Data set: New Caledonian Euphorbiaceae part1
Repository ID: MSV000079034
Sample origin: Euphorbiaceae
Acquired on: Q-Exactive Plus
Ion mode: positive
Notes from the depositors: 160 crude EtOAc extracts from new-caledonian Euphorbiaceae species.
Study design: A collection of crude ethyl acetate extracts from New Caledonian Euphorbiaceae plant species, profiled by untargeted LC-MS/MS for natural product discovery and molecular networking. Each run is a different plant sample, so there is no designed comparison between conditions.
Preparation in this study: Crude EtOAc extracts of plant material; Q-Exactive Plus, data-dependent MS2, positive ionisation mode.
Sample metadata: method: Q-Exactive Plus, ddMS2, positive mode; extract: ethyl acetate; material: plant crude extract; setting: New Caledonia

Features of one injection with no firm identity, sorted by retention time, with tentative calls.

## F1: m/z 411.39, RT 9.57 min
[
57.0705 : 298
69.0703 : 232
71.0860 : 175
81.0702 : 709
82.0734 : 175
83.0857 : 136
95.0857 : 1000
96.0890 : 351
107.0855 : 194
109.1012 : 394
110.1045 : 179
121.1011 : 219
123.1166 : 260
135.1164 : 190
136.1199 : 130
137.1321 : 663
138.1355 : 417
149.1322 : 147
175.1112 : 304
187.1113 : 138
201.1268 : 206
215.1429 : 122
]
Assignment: Ion formula probably C30H49+. The selected precursor is its M+2 isotope peak. (p = 0.81)

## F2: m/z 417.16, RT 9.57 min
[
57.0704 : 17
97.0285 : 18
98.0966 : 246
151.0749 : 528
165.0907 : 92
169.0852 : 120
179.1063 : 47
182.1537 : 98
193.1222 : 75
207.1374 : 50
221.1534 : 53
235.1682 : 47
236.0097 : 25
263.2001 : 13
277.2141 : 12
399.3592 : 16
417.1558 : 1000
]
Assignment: By mass alone: 98.0966 C6H12N+.

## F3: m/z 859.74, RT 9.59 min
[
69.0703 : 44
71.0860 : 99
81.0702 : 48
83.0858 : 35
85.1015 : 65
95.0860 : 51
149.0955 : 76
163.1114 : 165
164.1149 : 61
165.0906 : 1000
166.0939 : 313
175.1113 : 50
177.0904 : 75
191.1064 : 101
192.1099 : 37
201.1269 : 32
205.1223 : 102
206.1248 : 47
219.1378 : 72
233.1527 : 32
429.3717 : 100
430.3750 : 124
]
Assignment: By mass alone: 95.0860 C7H11+, 85.1015 C6H13+, 71.0860 C5H11+.

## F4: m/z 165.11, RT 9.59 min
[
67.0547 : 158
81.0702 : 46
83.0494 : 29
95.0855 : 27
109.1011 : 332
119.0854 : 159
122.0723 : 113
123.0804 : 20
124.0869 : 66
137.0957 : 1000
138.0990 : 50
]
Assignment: Not annotated.

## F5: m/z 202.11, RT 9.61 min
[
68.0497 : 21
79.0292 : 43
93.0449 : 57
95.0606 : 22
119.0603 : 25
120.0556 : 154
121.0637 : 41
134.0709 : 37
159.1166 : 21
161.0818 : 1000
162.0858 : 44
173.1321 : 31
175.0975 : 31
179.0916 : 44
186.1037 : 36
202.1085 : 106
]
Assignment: By mass alone: 120.0556 C6H6N3+, 93.0449 C5H5N2+.

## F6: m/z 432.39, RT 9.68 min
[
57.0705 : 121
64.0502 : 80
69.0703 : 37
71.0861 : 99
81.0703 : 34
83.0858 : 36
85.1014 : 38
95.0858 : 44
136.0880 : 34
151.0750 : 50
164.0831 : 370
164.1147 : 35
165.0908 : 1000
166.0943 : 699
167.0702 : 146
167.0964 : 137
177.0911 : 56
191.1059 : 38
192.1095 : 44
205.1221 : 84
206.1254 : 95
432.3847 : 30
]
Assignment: By mass alone: 71.0861 C5H11+, 57.0705 C4H9+.

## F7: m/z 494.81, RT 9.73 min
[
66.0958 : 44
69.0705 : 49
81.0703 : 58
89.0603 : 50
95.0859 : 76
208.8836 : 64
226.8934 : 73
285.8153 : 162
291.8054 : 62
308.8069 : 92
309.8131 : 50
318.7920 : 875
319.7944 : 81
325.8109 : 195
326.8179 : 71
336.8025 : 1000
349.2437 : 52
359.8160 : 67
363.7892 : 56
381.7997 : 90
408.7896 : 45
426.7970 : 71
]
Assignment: Reads as inorganic or metal-containing ion. (p = 0.80)

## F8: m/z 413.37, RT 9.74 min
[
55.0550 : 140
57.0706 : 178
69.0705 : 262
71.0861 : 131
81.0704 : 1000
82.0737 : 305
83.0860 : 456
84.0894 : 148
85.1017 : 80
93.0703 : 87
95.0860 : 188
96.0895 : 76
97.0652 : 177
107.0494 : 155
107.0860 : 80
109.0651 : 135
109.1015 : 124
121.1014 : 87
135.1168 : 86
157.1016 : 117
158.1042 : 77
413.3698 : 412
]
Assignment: By mass alone: 157.1016 C12H13+, 109.1015 C8H13+, 109.0651 C7H9O+, 107.0860 C8H11+, 107.0494 C7H7O+, 97.0652 C6H9O+, 95.0860 C7H11+, 93.0703 C7H9+, 85.1017 C6H13+, 83.0860 C6H11+, 81.0704 C6H9+, 71.0861 C5H11+, 69.0705 C5H9+, 57.0706 C4H9+, 55.0550 C4H7+.

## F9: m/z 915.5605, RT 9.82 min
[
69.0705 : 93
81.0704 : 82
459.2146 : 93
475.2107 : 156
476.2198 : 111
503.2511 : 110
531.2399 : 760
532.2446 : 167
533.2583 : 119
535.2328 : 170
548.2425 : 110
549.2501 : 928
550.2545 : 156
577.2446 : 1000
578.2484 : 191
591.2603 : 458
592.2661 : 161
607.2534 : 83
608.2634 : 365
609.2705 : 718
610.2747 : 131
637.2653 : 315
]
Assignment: By mass alone: 81.0704 C6H9+, 69.0705 C5H9+.

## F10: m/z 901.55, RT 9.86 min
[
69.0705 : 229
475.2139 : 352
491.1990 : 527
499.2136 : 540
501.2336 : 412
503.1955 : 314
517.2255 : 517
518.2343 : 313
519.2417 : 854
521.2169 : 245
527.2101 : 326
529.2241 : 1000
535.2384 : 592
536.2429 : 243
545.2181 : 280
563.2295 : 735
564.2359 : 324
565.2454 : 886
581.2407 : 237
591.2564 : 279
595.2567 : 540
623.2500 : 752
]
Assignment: By mass alone: 69.0705 C5H9+.

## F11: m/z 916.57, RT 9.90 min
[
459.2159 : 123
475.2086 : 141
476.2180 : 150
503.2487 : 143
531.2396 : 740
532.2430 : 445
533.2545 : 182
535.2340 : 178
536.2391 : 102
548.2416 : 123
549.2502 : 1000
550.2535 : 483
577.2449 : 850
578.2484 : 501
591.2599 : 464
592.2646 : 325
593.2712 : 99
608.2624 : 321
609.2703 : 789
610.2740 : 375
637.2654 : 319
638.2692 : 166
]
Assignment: Not annotated.

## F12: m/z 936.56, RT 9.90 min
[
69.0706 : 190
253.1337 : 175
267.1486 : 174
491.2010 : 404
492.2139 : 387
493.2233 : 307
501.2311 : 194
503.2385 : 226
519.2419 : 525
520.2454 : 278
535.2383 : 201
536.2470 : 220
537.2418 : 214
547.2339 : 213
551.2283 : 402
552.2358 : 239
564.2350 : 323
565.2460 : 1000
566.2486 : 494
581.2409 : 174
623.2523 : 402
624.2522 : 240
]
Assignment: Ion formula probably C55H75N4O9+. The selected precursor is its M+1 isotope peak. (p = 0.52)

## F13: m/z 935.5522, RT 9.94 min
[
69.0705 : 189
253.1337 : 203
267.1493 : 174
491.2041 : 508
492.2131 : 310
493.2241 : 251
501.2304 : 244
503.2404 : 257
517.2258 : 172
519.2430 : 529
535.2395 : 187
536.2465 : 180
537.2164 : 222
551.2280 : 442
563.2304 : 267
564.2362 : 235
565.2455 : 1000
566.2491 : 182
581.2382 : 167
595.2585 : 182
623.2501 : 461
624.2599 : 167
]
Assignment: By mass alone: 69.0705 C5H9+.

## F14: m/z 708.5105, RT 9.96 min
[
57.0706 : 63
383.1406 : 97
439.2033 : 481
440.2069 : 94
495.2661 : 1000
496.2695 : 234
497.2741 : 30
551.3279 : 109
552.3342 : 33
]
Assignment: By mass alone: 57.0706 C4H9+.

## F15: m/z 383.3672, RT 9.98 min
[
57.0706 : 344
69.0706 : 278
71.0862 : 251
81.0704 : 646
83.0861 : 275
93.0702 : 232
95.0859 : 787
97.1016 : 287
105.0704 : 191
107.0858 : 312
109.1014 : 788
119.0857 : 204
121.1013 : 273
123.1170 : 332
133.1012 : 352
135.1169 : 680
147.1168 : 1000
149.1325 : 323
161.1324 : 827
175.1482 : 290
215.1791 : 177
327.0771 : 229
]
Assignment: By mass alone: 161.1324 C12H17+, 149.1325 C11H17+, 147.1168 C11H15+, 133.1012 C10H13+, 123.1170 C9H15+, 119.0857 C9H11+, 109.1014 C8H13+, 107.0858 C8H11+, 105.0704 C8H9+, 97.1016 C7H13+, 95.0859 C7H11+, 93.0702 C7H9+, 83.0861 C6H11+, 81.0704 C6H9+, 71.0862 C5H11+, 69.0706 C5H9+, 57.0706 C4H9+.
